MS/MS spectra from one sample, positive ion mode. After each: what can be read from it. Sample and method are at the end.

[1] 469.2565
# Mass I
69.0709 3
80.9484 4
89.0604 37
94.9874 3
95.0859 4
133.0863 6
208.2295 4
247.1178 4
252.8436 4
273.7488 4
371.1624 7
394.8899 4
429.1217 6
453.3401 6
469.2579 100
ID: Ion formula probably C26H38NaO6+. RT = 22.5 min.
Annotated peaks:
- 69.0709 = C5H9+
- 95.0859 = C7H11+
- 247.1178 = C11H19O6+
- 469.2579 = C26H38NaO6+ precursor

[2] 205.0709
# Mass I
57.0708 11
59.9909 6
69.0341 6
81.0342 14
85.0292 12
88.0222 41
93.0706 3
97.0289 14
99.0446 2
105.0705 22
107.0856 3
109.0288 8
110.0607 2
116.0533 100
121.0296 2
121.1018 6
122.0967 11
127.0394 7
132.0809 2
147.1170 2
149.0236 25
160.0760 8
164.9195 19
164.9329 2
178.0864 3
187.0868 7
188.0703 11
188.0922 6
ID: Ion formula C8H13O6+; adduct and structure open. Some main peaks are unassigned, so the spectrum may be mixed. RT = 22.4 min

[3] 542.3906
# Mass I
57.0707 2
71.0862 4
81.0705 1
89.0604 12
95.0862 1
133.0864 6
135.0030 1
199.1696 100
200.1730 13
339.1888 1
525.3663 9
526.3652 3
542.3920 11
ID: [M+NH4]+ of C26H52O10, probably CCCCCCCCCC(=O)OCCOCCOCCOCCOCCOCCOCCOCCO. Likely class: Fatty Acyls. RT = 22.4 min.
Annotated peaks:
- 89.0604 = C4H9O2+
- 133.0864 = C6H13O3+
- 199.1696 = C12H23O2+
- 525.3663 = C26H53O10+
- 542.3920 = C26H56NO10+ precursor
Candidates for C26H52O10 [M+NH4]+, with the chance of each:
- CCCCCCCCCC(=O)OCCOCCOCCOCCOCCOCCOCCOCCO (71%)
- something else (29%)

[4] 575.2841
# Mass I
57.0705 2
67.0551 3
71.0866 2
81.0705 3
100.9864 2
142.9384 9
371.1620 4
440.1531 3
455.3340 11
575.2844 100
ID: By mass alone: 81.0705 C6H9+, 57.0705 C4H9+. RT = 22.9 min

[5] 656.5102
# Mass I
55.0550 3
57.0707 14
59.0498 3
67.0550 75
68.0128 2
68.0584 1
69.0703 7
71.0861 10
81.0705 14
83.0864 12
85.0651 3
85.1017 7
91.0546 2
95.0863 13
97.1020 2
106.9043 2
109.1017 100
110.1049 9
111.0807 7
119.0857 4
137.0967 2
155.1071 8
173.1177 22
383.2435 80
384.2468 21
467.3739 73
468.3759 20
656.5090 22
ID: Likely formula C37H66O8 ([M+NH4]+, ion C37H70NO8+). Likely class: Glycerolipids. RT = 22.5 min.
Annotated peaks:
- 57.0707 = C4H9+
- 67.0550 = C5H7+
- 69.0703 = C5H9+
- 71.0861 = C5H11+
- 81.0705 = C6H9+
- 83.0864 = C6H11+
- 85.1017 = C6H13+
- 95.0863 = C7H11+
- 109.1017 = C8H13+
- 111.0807 = C7H11O+
- 155.1071 = C9H15O2+
- 173.1177 = C9H17O3+
- 383.2435 = C21H35O6+
- 467.3739 = C28H51O5+
- 656.5090 = C37H70NO8+ precursor

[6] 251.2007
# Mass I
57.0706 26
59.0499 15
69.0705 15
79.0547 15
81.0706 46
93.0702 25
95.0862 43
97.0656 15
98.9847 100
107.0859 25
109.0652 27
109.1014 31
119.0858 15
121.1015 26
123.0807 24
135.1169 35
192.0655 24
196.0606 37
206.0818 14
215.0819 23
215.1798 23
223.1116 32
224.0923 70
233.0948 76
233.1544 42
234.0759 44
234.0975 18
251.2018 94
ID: Ion formula probably C16H27O2+. Possibly formed in the source. RT = 22.4 min

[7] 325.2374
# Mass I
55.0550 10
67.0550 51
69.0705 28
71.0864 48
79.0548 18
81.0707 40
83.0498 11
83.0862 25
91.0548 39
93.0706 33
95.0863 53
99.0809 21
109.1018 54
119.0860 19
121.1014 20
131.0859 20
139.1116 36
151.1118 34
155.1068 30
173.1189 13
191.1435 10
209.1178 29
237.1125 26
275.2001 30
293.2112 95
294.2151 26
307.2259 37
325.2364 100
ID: Precursor loses CH4O to 293.2112. By mass alone: 121.1014 C9H13+, 119.0860 C9H11+, 109.1018 C8H13+, 99.0809 C6H11O+, 95.0863 C7H11+, 93.0706 C7H9+, 91.0548 C7H7+, 83.0862 C6H11+, 83.0498 C5H7O+, 81.0707 C6H9+, 79.0548 C6H7+, 69.0705 C5H9+. Possible markers: 91.0548 (benzyl or tropylium). RT = 22.5 min

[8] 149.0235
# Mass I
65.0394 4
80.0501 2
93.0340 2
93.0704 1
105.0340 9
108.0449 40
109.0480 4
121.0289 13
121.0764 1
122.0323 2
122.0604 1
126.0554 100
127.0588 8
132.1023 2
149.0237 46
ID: Ion formula C8H5O3+; adduct and structure open. Possibly formed in the source. Some main peaks are unassigned, so the spectrum may be mixed. RT = 22.9 min

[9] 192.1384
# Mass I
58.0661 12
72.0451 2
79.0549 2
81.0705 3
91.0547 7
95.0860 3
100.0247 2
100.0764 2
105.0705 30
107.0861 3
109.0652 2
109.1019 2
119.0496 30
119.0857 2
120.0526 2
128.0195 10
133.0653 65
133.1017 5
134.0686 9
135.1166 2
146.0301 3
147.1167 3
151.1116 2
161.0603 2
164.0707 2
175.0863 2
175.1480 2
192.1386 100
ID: [M+H]+ of C12H17NO; a weak lead is DEET, CCN(CC)C(=O)c1cccc(C)c1 or something close to it. Likely class: Benzene and substituted derivatives. RT = 22.3 min.
Annotated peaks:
- 58.0661 = C3H8N+
- 81.0705 = C6H9+
- 91.0547 = C7H7+
- 95.0860 = C7H11+
- 105.0705 = C8H9+
- 107.0861 = C8H11+
- 119.0496 = C8H7O+
- 133.0653 = C9H9O+
- 133.1017 = C10H13+
- 192.1386 = C12H18NO+ precursor
Candidates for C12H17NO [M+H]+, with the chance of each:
- DEET, CCN(CC)C(=O)c1cccc(C)c1 (40%)
- N,N-diethyl-4-methylbenzamide, CCN(CC)C(=O)c1ccc(C)cc1 (3%)
- something else (57%)

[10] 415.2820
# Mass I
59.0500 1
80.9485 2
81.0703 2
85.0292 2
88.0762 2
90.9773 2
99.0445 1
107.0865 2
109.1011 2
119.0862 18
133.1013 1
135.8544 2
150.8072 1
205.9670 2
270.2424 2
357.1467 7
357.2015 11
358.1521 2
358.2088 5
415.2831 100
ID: By mass alone: 133.1013 C10H13+, 119.0862 C9H11+, 99.0445 C5H7O2+, 88.0762 C4H10NO+, 85.0292 C4H5O2+, 81.0703 C6H9+. RT = 22.3 min

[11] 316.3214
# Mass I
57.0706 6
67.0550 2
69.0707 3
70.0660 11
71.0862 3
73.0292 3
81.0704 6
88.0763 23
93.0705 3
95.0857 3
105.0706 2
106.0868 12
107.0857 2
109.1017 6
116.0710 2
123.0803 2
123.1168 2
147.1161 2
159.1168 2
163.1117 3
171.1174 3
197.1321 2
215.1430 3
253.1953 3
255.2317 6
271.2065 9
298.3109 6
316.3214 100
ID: Ion formula probably C19H42NO2+. RT = 22.3 min.
Annotated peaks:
- 57.0706 = C4H9+
- 67.0550 = C5H7+
- 69.0707 = C5H9+
- 70.0660 = C4H8N+
- 71.0862 = C5H11+
- 73.0292 = C3H5O2+
- 81.0704 = C6H9+
- 88.0763 = C4H10NO+
- 93.0705 = C7H9+
- 95.0857 = C7H11+
- 106.0868 = C4H12NO2+
- 107.0857 = C8H11+
- 109.1017 = C8H13+
- 123.1168 = C9H15+
- 298.3109 = C19H40NO+
- 316.3214 = C19H42NO2+ precursor
Candidates, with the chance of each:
- Methyl stearate, CCCCCCCCCCCCCCCCCC(=O)OC as [M+NH4]+ (24%)
- FA 19:0, CCCCCCCCCCCCCCCCCCC(=O)O as [M+NH4]+ (13%)
- 2-[2-hydroxyethyl(pentadecyl)amino]ethanol, CCCCCCCCCCCCCCCN(CCO)CCO as [M+H]+ (10%)
- something else (53%)

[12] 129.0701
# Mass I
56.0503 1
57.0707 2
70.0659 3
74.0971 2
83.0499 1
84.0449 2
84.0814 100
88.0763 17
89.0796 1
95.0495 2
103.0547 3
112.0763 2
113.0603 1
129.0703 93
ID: No confident match or formula. RT = 22.5 min

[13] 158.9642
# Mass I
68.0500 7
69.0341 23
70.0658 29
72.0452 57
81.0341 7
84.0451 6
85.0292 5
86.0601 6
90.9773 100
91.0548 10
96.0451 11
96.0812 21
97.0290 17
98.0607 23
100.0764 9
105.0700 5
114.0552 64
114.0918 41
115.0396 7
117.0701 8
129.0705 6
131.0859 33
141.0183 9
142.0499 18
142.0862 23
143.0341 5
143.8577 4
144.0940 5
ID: Not annotated. RT = 22.5 min

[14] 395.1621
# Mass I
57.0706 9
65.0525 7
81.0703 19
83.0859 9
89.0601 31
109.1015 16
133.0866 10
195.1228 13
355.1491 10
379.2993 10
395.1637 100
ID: By mass alone: 133.0866 C6H13O3+, 109.1015 C8H13+, 89.0601 C4H9O2+, 83.0859 C6H11+, 81.0703 C6H9+. Possible markers: 133.0866 (polyethylene glycol unit), 89.0601 (polyethylene glycol unit). RT = 22.5 min

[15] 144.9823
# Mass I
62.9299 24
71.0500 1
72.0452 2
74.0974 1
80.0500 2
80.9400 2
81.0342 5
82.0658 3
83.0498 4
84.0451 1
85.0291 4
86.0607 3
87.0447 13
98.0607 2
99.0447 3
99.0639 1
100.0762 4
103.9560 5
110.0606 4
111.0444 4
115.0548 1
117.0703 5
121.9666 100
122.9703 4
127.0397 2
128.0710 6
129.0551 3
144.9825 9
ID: Likely inorganic or metal-containing ion. RT = 22.6 min

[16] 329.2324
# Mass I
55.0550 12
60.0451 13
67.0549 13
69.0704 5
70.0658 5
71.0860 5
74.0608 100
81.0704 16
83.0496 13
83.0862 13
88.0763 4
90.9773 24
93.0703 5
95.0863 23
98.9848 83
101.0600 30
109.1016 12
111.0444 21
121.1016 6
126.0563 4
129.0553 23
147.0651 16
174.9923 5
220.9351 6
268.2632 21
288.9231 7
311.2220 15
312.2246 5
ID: Ion formula probably C18H33O5+. RT = 22.4 min

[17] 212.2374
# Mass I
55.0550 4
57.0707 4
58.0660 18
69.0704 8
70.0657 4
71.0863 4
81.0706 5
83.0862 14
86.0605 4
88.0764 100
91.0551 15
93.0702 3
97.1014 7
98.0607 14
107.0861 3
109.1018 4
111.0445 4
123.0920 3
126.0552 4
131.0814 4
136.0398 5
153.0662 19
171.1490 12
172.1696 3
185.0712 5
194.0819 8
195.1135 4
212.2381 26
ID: Ion formula probably C14H30N+. The call may need more than this one scan. Some main peaks are unassigned, so the spectrum may be mixed. RT = 22.5 min

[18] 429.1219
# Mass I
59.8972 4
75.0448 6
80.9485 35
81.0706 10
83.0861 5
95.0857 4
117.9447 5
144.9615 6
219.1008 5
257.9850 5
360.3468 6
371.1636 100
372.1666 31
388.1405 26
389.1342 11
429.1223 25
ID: By mass alone: 83.0861 C6H11+, 81.0706 C6H9+, 75.0448 C3H7O2+. RT = 22.7 min

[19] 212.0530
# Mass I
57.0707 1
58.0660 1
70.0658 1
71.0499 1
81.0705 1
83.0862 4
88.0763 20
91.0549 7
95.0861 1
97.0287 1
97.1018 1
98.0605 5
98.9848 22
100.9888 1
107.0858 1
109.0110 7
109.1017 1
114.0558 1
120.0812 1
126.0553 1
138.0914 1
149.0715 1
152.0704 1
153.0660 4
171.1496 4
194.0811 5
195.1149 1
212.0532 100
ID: Ion formula probably C7H11NNaO5+. Another ion of the same compound would help confirm this. RT = 22.6 min.
Annotated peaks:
- 57.0707 = C4H9+
- 58.0660 = C3H8N+
- 70.0658 = C4H8N+
- 71.0499 = C4H7O+
- 81.0705 = C6H9+
- 88.0763 = C4H10NO+
- 91.0549 = C7H7+
- 97.0287 = C5H5O2+
- 98.0605 = C5H8NO+
- 114.0558 = C5H8NO2+
- 126.0553 = C6H8NO2+
- 212.0532 = C7H11NNaO5+ precursor

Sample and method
Species: Cyrtopodium glutiniferum
Mass spectrometer: Q Exactive Plus
Study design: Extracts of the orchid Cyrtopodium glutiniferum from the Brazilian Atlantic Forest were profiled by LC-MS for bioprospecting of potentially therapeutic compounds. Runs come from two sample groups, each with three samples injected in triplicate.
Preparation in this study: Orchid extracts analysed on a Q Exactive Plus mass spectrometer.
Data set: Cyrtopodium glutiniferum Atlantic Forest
